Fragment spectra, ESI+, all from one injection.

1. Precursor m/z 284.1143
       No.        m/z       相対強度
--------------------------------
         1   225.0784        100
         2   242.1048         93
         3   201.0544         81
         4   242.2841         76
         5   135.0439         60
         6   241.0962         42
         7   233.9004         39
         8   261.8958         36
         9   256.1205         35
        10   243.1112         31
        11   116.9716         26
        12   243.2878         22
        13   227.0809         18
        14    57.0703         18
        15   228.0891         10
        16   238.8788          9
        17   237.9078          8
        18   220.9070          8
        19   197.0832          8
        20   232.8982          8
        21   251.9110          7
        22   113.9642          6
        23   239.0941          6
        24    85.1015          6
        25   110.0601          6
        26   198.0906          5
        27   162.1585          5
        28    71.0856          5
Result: Reads as metal adduct ion. (p = 0.57). It comes off at 419 s.

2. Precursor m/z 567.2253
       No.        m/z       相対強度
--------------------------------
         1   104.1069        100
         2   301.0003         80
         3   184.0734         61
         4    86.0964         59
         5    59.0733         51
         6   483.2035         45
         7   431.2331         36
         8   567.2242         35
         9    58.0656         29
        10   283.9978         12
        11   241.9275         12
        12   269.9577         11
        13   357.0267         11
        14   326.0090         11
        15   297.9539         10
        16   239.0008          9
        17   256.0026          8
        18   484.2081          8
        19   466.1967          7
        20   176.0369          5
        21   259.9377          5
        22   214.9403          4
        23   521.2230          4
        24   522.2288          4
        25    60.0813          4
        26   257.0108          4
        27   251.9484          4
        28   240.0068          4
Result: Fragments with one fitting formula: 104.1069 C5H14NO+, 86.0964 C5H12N+, 58.0656 C3H8N+. Formula: undetermined. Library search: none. It comes off at 410 s.

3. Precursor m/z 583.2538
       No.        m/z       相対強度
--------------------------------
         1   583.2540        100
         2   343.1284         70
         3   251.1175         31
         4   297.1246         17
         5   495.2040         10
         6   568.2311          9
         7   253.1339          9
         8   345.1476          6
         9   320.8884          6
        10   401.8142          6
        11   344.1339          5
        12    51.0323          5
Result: Best ion formula, uncertain: C33H35N4O6+. (p = 0.62). It comes off at 415 s.
Ranked candidates for C33H34N4O6 [M+H]+: C=CC1=C(C)C(=O)NC1=Cc1[nH]c(C=c2[nH]c(=CC3=NC(=O)C(C)=C3CCC(=O)O)c(CCC(=O)O)c2C)c(C=C)c1C: 16%; C=CC1=C(C)C(=O)NC1=CC1=NC2=Cc3c(C)c(CCC(=O)O)c(C=C4NC(=O)C(C)=C4CCC(=O)O)n3CCC2=C1C: 9%; C=CC1=C(C)C(=Cc2[nH]c(C=c3[nH]c(=CC4=NC(=O)C(C)=C4CCC(=O)O)c(CCC(=O)O)c3C)c(C)c2C=C)NC1=O (in silico): 3%; not listed: 72%
Annotated peaks: 583.2540 C33H35N4O6+ (precursor); 568.2311 C32H32N4O6+•; 345.1476 C23H21O3+; 343.1284 C18H19N2O5+; 297.1246 C20H15N3+•; 253.1339 C16H17N2O+; 251.1175 C16H15N2O+

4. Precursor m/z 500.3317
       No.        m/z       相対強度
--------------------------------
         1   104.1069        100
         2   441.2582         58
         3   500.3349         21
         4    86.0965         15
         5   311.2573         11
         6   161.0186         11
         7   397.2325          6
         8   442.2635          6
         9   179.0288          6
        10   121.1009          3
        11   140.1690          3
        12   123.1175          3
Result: Precursor loses C3H9N to 441.2582. Fragments with one fitting formula: 104.1069 C5H14NO+, 86.0965 C5H12N+. Formula candidates: C25H46N3O7+ (score 0.30, explains 80%). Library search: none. It comes off at 423 s.

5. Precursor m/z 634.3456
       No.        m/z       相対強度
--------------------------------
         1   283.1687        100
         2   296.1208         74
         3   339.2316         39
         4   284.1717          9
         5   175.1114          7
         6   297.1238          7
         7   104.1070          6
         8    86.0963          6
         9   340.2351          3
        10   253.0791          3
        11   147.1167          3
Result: Fragments with one fitting formula: 104.1070 C5H14NO+, 86.0963 C5H12N+. Formula: undetermined. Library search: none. It comes off at 409 s.

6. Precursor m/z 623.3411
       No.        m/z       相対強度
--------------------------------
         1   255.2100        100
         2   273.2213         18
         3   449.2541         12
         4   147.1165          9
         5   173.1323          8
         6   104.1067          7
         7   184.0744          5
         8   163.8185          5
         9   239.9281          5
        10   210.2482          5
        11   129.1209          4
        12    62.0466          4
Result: Likely formula C33H50O11 ([M+H]+, ion C33H51O11+). Class: Steroids and steroid derivatives. (p = 0.82). It comes off at 417 s.
Annotated peaks: 449.2541 C25H37O7+ loss of C8H14O4; 273.2213 C19H29O+; 255.2100 C19H27+; 173.1323 C13H17+; 147.1165 C11H15+

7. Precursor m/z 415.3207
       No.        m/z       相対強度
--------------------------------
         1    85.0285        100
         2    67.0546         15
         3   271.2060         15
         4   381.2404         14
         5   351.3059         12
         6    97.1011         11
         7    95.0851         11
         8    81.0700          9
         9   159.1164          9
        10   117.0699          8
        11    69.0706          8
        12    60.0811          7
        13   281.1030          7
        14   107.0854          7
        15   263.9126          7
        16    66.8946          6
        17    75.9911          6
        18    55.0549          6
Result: Best ion formula, uncertain: C27H43O3+. (p = 0.76). It comes off at 410 s.
Annotated peaks: 351.3059 C26H39+ loss of CH2O2 + H2O; 271.2060 C19H27O+ loss of C8H16O2; 159.1164 C12H15+; 117.0699 C9H9+; 107.0854 C8H11+; 97.1011 C7H13+; 95.0851 C7H11+; 85.0285 C4H5O2+; 81.0700 C6H9+; 69.0706 C5H9+; 67.0546 C5H7+; 55.0549 C4H7+

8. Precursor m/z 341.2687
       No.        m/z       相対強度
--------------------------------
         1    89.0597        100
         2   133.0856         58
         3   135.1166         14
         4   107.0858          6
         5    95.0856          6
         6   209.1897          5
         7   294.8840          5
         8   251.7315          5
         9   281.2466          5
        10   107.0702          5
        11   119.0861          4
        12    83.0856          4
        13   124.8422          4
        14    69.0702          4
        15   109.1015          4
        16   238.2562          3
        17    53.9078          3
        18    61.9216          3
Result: Likely formula C20H36O4 ([M+H]+, ion C20H37O4+). (p = 0.75). It comes off at 414 s.
Annotated peaks: 281.2466 C18H33O2+ loss of C2H4O2; 209.1897 C14H25O+ loss of C6H12O3; 135.1166 C10H15+; 119.0861 C9H11+; 109.1015 C8H13+; 107.0858 C8H11+; 107.0702 C4H11O3+; 95.0856 C7H11+; 83.0856 C6H11+; 69.0702 C5H9+

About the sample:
Source: Homo sapiens
Instrument: Q Exactive
Dose: dilution factor 1
Material: serum (NIST SRM 1950)
Extract: 80% ethanol
Method: Luna 1.6 um C18 PS
Data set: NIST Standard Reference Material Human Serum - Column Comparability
